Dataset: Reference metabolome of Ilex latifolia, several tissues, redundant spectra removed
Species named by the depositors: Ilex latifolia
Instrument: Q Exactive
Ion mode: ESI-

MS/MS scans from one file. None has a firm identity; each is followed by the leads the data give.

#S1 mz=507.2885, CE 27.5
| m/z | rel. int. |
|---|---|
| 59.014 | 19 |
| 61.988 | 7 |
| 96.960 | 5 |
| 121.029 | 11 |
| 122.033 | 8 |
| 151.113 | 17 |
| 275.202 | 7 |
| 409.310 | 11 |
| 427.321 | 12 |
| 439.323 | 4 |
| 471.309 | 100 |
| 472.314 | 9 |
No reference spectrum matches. No confident formula. Fragments with one fitting formula: 151.113 C10H15O-, 121.029 C7H5O2-, 59.014 C2H3O2-.

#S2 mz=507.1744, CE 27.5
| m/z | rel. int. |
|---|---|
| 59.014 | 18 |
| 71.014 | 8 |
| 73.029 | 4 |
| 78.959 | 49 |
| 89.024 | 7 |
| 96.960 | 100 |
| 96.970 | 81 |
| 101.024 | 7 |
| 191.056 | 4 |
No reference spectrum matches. No confident formula. Fragments with one fitting formula: 101.024 C4H5O3-, 89.024 C3H5O3-, 71.014 C3H3O2-, 59.014 C2H3O2-.

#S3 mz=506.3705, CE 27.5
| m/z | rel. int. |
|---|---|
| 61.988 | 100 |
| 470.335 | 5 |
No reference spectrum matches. Ranked ion formulas (unconfirmed): C26H52NO8- 0.61.

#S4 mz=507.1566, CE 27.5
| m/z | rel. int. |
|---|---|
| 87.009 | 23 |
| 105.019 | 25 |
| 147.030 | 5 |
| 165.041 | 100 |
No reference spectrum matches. No confident formula. Fragments with one fitting formula: 147.030 C5H7O5-, 105.019 C3H5O4-, 87.009 C3H3O3-.

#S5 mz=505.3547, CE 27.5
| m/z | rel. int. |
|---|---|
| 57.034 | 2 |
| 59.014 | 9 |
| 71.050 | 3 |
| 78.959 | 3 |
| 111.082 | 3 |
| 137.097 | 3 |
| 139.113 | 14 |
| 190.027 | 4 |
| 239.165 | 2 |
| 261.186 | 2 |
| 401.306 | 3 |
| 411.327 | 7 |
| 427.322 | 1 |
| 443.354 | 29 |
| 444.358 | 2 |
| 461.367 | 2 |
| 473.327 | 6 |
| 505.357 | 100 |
Best ion formula, uncertain: C30H49O6-. Confidence 0.83.
Peak formulas, by exact mass: 505.357 precursor | 473.327 C29H45O5- loss of CH4O | 443.354 C29H47O3- loss of CH2O3 | 427.322 C28H43O3- loss of C2H6O3 | 411.327 C28H43O2- loss of C2H6O4 | 401.306 C26H41O3- loss of C4H8O3 | 261.186 C17H25O2- | 239.165 C14H23O3- | 190.027 C10H6O4-• | 139.113 C9H15O- | 137.097 C9H13O- | 111.082 C7H11O- | 71.050 C4H7O- | 59.014 C2H3O2- | 57.034 C3H5O-

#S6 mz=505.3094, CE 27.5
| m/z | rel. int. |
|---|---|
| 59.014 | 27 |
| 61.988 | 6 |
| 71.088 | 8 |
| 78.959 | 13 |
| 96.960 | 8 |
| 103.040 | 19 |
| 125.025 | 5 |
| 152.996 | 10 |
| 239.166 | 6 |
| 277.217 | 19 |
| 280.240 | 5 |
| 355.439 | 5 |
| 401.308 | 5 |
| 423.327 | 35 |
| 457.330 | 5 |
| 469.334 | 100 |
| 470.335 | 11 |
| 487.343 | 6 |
C30H46ClO4-; most likely C30H46O4 as [M+Cl]-. No structure assigned. Confidence 0.73.
Candidates for C30H46O4 [M+Cl]-, with the chance of each: enoxolone, CC1(C(=O)O)CCC2(C)CCC3(C)C(=CC(=O)C4C5(C)CCC(O)C(C)(C)C5CCC43C)C2C1: 0.12 | CC(C)=CCCC(O)(C(=O)O)C1CCC2(C)C3CCC4C(C)(C)C(=O)CCC45CC35CCC12C: 0.03 | other: 0.85
Peak formulas, by exact mass: 469.334 C30H45O4- loss of HCl | 423.327 C29H43O2- loss of CH3ClO2 | 239.166 C14H23O3- | 152.996 C4H6ClO4- | 125.025 C6H5O3- | 103.040 C4H7O3- | 78.959 CClO2- | 59.014 C2H3O2-

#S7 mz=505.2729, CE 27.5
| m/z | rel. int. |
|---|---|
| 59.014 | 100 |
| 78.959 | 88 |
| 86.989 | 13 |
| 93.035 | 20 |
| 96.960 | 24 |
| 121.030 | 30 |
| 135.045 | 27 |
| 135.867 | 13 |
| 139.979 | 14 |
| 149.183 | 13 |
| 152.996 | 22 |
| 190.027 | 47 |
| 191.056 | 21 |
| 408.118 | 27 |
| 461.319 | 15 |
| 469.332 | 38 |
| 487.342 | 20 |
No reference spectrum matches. Ranked ion formulas (unconfirmed): C28H42O6P- 0.78. Top candidate: [M-H]- of C28H43O6P. Under C28H42O6P-: peaks explained: 152.996 C3H6O5P-, 135.045 C8H7O2-, 121.030 C7H5O2-, 93.035 C6H5O-, 78.959 O3P-, 59.014 C2H3O2-.

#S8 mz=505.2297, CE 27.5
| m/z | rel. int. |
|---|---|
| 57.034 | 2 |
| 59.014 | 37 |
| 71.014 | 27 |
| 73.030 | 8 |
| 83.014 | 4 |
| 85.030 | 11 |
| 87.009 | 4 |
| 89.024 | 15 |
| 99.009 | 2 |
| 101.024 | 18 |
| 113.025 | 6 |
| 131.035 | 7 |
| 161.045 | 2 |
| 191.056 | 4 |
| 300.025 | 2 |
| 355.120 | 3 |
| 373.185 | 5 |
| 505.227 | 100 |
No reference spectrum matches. No confident formula. Fragments with one fitting formula: 131.035 C5H7O4-, 113.025 C5H5O3-, 101.024 C4H5O3-, 99.009 C4H3O3-, 89.024 C3H5O3-, 87.009 C3H3O3-, 85.030 C4H5O2-, 83.014 C4H3O2-, 73.030 C3H5O2-, 71.014 C3H3O2-, 59.014 C2H3O2-, 57.034 C3H5O-. Possible markers: 113.025 (hexuronic acid or hexose fragment), 89.024 (lactate).

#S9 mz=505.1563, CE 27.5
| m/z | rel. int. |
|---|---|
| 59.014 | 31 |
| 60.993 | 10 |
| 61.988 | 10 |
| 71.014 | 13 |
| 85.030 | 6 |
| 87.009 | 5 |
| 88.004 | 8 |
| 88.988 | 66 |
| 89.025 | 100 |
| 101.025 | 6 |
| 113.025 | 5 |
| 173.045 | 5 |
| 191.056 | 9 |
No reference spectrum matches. No confident formula. Fragments with one fitting formula: 113.025 C5H5O3-, 101.025 C4H5O3-, 89.025 C3H5O3-, 87.009 C3H3O3-, 85.030 C4H5O2-, 71.014 C3H3O2-, 59.014 C2H3O2-. Possible markers: 89.025 (lactate).

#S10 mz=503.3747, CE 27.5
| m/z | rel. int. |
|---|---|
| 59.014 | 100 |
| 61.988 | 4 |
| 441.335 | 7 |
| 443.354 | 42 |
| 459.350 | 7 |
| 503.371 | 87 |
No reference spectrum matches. Ranked ion formulas (unconfirmed): C31H51O5- 0.85. Top candidate: [M-H]- of C31H52O5. Under C31H51O5-: peaks explained: 459.350 C29H47O4-, 443.354 C29H47O3-, 59.014 C2H3O2-. Losses from the precursor: C2H4O2 to 443.354.

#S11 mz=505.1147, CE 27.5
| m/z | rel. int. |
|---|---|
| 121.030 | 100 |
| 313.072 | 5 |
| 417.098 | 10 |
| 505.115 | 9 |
Best ion formula, uncertain: C27H21O10-. Confidence 0.66.
Peak formulas, by exact mass: 505.115 precursor | 417.098 C24H17O7- loss of C3H4O3 | 313.072 C17H13O6- loss of C10H8O4 | 121.030 C7H5O2-

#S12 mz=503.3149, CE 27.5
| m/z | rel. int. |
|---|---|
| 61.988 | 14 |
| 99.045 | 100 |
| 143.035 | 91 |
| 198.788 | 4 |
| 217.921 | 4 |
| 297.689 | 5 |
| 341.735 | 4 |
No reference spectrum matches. No confident formula. Fragments with one fitting formula: 143.035 C6H7O4-, 99.045 C5H7O2-.

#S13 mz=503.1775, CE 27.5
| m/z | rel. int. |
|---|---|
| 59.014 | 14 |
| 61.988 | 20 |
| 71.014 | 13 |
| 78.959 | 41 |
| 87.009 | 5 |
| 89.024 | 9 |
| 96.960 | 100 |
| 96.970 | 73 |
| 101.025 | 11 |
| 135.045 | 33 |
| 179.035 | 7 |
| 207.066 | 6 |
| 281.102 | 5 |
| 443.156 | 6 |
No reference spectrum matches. No confident formula. Fragments with one fitting formula: 101.025 C4H5O3-, 89.024 C3H5O3-, 71.014 C3H3O2-, 59.014 C2H3O2-.

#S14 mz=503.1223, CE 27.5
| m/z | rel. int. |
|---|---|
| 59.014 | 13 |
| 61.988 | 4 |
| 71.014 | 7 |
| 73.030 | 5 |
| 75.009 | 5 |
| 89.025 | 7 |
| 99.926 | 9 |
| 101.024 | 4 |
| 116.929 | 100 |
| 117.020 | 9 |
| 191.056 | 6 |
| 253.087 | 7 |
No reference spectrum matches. No confident formula. Fragments with one fitting formula: 117.020 C4H5O4-, 89.025 C3H5O3-, 71.014 C3H3O2-, 59.014 C2H3O2-.

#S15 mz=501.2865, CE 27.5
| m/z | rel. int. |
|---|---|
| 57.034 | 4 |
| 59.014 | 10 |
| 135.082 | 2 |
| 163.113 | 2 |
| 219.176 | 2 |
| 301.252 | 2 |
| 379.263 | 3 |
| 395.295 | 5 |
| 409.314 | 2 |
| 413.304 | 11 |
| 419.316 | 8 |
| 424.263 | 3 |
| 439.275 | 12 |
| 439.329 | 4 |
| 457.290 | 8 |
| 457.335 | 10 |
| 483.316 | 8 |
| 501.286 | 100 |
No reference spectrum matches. No confident formula. Fragments with one fitting formula: 163.113 C11H15O-, 135.082 C9H11O-, 59.014 C2H3O2-, 57.034 C3H5O-.

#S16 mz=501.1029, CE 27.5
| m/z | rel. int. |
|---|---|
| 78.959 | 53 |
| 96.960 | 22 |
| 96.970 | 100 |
[M+HCOO]- of C17H21N4O9P; probably flavin mononucleotide, Cc1cc2nc3c(O)nc(=O)nc-3n(CC(O)C(O)C(O)COP(=O)(O)O)c2cc1C or a near isomer. Confidence 0.78.
Candidates for C17H21N4O9P [M+HCOO]-, with the chance of each: flavin mononucleotide, Cc1cc2nc3c(O)nc(=O)nc-3n(CC(O)C(O)C(O)COP(=O)(O)O)c2cc1C: 0.22 | other: 0.78
Peak formulas, by exact mass: 96.970 H2O4P- | 78.959 O3P-

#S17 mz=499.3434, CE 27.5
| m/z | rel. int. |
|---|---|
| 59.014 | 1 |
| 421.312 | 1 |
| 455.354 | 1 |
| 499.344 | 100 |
C31H47O5-; most likely C31H48O5 as [M-H]-. No structure assigned. Confidence 0.89.
Candidates for C31H48O5 [M-H]-, with the chance of each: CC(=O)OC1CCC2(C)C(CCC3(C)C2CCC2C4C(C(C)=O)CCC4(C(=O)O)CCC23C)C1(C)C: 0.28 | CC(=CC(=O)O)C1CCC2(C(=O)O)CCC3(C)C(CCC4C5(C)CCC(O)C(C)(C)C5CCC43C)C12: 0.03 | other: 0.69
Peak formulas, by exact mass: 499.344 precursor | 455.354 C30H47O3- loss of CO2 | 421.312 C29H41O2- loss of C2H6O3 | 59.014 C2H3O2-

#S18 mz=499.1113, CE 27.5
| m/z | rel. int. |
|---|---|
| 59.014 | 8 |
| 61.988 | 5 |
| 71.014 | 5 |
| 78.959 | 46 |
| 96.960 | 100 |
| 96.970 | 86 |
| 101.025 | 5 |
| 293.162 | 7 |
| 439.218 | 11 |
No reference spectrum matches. No confident formula. Fragments with one fitting formula: 71.014 C3H3O2-, 59.014 C2H3O2-.

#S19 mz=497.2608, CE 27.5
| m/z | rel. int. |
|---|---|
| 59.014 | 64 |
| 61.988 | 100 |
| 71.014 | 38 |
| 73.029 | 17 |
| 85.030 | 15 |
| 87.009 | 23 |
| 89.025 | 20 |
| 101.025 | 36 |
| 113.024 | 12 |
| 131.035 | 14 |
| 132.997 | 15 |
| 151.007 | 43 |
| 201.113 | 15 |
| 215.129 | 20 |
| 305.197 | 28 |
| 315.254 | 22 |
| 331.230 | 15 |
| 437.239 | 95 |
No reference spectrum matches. No confident formula. Losses from the precursor: C2H4O2 to 437.239. Fragments with one fitting formula: 131.035 C5H7O4-, 113.024 C5H5O3-, 101.025 C4H5O3-, 89.025 C3H5O3-, 87.009 C3H3O3-, 85.030 C4H5O2-, 73.029 C3H5O2-, 71.014 C3H3O2-, 59.014 C2H3O2-. Possible markers: 89.025 (lactate).

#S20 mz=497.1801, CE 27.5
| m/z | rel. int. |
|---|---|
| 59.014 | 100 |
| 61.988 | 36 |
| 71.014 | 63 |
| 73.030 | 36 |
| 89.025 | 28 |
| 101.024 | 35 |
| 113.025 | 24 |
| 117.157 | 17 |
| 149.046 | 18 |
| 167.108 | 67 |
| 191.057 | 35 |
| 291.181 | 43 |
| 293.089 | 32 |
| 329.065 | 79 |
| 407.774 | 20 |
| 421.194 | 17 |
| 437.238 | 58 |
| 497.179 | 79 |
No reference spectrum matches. No confident formula. Fragments with one fitting formula: 149.046 C5H9O5-, 113.025 C5H5O3-, 101.024 C4H5O3-, 89.025 C3H5O3-, 73.030 C3H5O2-, 71.014 C3H3O2-, 59.014 C2H3O2-. Possible markers: 113.025 (hexuronic acid or hexose fragment), 89.025 (lactate).

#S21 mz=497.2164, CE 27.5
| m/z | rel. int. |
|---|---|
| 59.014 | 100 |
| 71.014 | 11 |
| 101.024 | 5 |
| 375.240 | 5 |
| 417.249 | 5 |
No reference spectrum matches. No confident formula. Fragments with one fitting formula: 101.024 C4H5O3-, 71.014 C3H3O2-, 59.014 C2H3O2-.

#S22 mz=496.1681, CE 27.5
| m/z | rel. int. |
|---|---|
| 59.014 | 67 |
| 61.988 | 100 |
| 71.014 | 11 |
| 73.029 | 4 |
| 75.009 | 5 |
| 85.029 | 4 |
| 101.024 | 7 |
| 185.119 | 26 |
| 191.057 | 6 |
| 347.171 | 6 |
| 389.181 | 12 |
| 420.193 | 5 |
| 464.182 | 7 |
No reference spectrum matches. Ranked ion formulas (unconfirmed): C19H30NO14- 0.62. Under C19H30NO14-: peaks explained: 347.171 C16H27O8-, 191.057 C7H11O6-, 185.119 C10H17O3-, 101.024 C4H5O3-, 85.029 C4H5O2-, 75.009 C2H3O3-, 73.029 C3H5O2-, 71.014 C3H3O2-, 59.014 C2H3O2-.

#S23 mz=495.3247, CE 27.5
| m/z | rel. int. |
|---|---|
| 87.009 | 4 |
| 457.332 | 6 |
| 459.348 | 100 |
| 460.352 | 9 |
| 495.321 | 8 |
Best ion formula, uncertain: C29H48ClO4-. Confidence 0.62.
Peak formulas, by exact mass: 495.321 precursor | 459.348 C29H47O4- loss of HCl | 87.009 C3H3O3-

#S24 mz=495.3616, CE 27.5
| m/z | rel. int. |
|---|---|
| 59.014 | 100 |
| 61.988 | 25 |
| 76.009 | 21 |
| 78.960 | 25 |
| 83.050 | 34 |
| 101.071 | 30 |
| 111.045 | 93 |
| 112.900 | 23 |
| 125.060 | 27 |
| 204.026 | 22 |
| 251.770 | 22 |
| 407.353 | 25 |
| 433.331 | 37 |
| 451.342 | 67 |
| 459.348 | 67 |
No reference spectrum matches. No confident formula. Fragments with one fitting formula: 111.045 C6H7O2-, 83.050 C5H7O-, 59.014 C2H3O2-.

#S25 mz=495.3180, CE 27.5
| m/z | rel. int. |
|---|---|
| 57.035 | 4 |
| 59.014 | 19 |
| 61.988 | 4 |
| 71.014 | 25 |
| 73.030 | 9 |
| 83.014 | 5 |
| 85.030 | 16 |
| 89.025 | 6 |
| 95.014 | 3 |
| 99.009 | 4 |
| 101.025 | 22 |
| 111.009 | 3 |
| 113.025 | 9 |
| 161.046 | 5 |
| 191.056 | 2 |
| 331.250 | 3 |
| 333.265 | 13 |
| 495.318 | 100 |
Best ion formula, uncertain: C24H47O10-. Confidence 0.67.
Peak formulas, by exact mass: 495.318 precursor | 333.265 C18H37O5- loss of C6H10O5 | 331.250 C18H35O5- loss of C6H12O5 | 191.056 C7H11O6- | 161.046 C6H9O5- | 113.025 C5H5O3- | 111.009 C5H3O3- | 101.025 C4H5O3- | 99.009 C4H3O3- | 95.014 C5H3O2- | 89.025 C3H5O3- | 85.030 C4H5O2- | 83.014 C4H3O2- | 73.030 C3H5O2- | 71.014 C3H3O2- | 59.014 C2H3O2- | 57.035 C3H5O-
